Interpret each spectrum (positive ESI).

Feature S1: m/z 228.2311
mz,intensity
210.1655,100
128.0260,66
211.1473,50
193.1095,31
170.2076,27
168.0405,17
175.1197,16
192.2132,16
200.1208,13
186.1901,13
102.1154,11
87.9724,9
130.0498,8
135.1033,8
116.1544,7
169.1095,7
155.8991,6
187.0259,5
Best ion formula, uncertain: C14H30NO+. Much of the strong signal is not assigned to this ion. Retention 38.2 min.

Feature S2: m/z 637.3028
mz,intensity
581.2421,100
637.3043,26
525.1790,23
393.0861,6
Tentative formulas, best first: C29H49O15+ (score 0.76, explains 93%); C27H50NaO15+ (score 0.10, explains 93%). The first would be C29H48O15 as [M+H]+. If C29H49O15+: fragments: 581.2421 C25H41O15+, 525.1790 C21H33O15+, 393.0861 C11H21O15+. Neutral losses: C4H8 to 581.2421. Retention 38.4 min.

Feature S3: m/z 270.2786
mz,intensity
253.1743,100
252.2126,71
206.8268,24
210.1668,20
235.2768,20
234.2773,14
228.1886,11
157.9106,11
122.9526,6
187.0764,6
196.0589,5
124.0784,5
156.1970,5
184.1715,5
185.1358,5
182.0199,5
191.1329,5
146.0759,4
Best ion formula, uncertain: C17H36NO+. A better scan would help confirm this. Much of the strong signal is not assigned to this ion. Retention 38.5 min.

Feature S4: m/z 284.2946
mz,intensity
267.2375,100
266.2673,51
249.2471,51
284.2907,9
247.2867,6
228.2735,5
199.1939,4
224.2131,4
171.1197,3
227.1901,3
Best ion formula, uncertain: C18H38NO+. A better scan would help confirm this. Much of the strong signal is not assigned to this ion. Retention 38.5 min.

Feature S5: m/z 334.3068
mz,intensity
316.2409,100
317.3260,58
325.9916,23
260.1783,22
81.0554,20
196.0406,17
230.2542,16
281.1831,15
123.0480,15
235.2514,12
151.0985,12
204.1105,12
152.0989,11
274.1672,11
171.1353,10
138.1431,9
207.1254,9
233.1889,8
Best ion formula, uncertain: C20H41NNaO+. This ion alone may not settle the call. Retention 38.6 min.

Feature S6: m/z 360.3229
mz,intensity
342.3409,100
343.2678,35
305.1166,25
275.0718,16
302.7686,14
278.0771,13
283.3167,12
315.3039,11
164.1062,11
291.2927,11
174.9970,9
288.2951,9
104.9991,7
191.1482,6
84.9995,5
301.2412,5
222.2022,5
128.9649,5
Best ion formula, uncertain: C22H43NNaO+. This ion alone may not settle the call. Much of the strong signal is not assigned to this ion. Retention 38.6 min.

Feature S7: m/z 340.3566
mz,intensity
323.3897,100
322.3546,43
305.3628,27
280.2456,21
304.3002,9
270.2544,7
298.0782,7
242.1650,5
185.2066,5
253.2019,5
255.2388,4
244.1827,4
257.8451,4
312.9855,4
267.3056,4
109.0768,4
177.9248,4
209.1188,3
Best ion formula, uncertain: C22H46NO+. A better scan would help confirm this. Much of the strong signal is not assigned to this ion. Retention 38.6 min.

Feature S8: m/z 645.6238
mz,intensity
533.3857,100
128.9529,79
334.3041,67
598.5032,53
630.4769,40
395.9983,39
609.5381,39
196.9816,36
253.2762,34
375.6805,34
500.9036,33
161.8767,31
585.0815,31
Best ion formula, uncertain: C40H82N2NaO2+. This ion alone may not settle the call. Retention 38.9 min.

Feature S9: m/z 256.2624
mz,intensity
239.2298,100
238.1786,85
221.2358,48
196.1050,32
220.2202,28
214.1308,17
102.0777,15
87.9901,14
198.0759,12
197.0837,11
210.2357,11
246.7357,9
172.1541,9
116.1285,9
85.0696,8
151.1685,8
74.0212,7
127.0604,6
Best ion formula, uncertain: C16H34NO+. Much of the strong signal is not assigned to this ion. Retention 38.9 min.

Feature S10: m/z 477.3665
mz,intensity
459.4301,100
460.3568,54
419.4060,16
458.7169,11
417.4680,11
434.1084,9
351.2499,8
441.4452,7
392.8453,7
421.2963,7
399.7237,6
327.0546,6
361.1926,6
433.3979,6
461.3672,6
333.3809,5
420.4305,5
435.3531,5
Best ion formula, uncertain: C28H49N2O4+. A better scan would help confirm this. Retention 38.9 min.

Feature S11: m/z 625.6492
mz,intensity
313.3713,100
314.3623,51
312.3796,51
Best ion formula, uncertain: C40H83N2O2+. What was isolated is the M+2 isotope of that ion. Retention 39.0 min.

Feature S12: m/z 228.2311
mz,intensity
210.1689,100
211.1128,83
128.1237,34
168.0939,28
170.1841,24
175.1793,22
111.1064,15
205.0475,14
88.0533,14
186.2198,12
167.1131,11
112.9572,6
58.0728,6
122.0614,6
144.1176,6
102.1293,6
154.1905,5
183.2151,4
Best ion formula, uncertain: C14H30NO+. A better scan would help confirm this. Much of the strong signal is not assigned to this ion. Retention 39.2 min.

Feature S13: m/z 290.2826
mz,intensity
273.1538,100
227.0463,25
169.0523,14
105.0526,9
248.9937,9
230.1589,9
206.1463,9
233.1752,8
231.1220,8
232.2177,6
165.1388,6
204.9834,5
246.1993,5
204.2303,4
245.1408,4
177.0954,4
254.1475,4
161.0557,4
Best ion formula, uncertain: C20H36N+. Much of the strong signal is not assigned to this ion. Retention 39.2 min.

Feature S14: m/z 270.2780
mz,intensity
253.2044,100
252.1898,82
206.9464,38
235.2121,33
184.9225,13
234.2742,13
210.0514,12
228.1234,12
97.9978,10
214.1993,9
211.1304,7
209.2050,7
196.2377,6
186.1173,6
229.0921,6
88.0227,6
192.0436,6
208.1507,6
Best ion formula, uncertain: C17H36NO+. A better scan would help confirm this. Much of the strong signal is not assigned to this ion. Retention 39.6 min.

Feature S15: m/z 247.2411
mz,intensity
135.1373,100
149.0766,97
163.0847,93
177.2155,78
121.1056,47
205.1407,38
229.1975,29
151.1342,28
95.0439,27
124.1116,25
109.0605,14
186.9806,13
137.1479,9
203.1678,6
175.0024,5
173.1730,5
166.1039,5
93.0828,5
Composition C18H31+; not identified further. A better scan would help confirm this. Much of the strong signal is not assigned to this ion. Retention 39.6 min.

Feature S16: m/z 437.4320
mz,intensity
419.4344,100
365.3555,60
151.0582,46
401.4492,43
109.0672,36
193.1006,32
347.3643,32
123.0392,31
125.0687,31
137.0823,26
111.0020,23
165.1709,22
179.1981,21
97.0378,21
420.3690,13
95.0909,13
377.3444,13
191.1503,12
Composition C29H57O2+; not identified further. A better scan would help confirm this. Much of the strong signal is not assigned to this ion. Retention 39.6 min.

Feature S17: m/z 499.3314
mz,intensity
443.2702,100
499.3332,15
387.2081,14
Best ion formula, uncertain: C31H48O3P+. Class: Benzene and substituted derivatives. Confidence 0.59. Retention 39.8 min.
Fragment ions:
  387.2081 C23H32O3P+
  443.2702 C27H40O3P+ loss of C4H8
  499.3332 precursor

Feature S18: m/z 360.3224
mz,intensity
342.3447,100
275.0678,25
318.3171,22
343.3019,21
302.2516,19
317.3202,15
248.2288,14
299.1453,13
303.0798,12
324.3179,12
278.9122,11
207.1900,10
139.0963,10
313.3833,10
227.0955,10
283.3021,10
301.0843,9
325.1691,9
Composition C22H43NNaO+; not identified further. This ion alone may not settle the call. Much of the strong signal is not assigned to this ion. Retention 39.8 min.

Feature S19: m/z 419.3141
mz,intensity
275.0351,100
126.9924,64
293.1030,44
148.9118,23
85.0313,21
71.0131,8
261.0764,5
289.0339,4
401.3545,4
Best ion formula, uncertain: C26H43O4+. A better scan would help confirm this. Much of the strong signal is not assigned to this ion. Retention 39.8 min.

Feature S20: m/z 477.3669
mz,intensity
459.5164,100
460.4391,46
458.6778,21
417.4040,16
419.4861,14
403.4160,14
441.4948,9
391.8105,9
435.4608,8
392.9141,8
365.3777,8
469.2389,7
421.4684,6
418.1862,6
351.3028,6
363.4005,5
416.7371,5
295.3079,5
Best ion formula, uncertain: C28H49N2O4+. A better scan would help confirm this. Retention 39.9 min.

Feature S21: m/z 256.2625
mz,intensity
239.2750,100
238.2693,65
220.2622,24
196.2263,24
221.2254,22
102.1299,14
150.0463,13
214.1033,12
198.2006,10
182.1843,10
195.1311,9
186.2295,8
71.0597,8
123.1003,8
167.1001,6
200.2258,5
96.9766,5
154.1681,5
Best ion formula, uncertain: C16H34NO+. Much of the strong signal is not assigned to this ion. Retention 39.9 min.

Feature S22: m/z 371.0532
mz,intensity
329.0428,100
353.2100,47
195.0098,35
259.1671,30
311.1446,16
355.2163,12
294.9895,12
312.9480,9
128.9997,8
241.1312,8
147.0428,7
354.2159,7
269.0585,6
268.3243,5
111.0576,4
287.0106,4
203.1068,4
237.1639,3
Reads as metal adduct ion. A better scan would help confirm this. Confidence 0.76. Retention 40.0 min.

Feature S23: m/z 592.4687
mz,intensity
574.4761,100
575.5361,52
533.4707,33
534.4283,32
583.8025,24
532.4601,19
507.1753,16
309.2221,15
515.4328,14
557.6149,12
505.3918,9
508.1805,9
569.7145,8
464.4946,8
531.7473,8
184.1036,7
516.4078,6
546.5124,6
Composition C32H67NO6P+; not identified further. A better scan would help confirm this. Retention 40.0 min.

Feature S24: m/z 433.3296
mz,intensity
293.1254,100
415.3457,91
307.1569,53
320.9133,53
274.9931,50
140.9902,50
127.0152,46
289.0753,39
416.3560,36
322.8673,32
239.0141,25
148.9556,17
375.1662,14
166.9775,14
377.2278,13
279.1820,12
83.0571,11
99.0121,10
Best ion formula, uncertain: C27H45O4+. A better scan would help confirm this. Much of the strong signal is not assigned to this ion. Retention 40.0 min.

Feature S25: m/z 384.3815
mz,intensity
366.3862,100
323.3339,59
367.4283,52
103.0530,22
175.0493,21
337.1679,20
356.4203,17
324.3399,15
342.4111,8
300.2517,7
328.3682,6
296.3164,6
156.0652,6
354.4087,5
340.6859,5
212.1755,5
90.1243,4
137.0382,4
Best ion formula, uncertain: C24H50NO2+. Much of the strong signal is not assigned to this ion. Retention 40.0 min.

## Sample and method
Species: Homo sapiens
Acquired on: LTQ Orbitrap Velos
Treatment: MERS-CoV delta16 mutant infection
Material: Calu-3 2B4 cells
Method: lipidomics, positive mode
Time: 12 hours
Project: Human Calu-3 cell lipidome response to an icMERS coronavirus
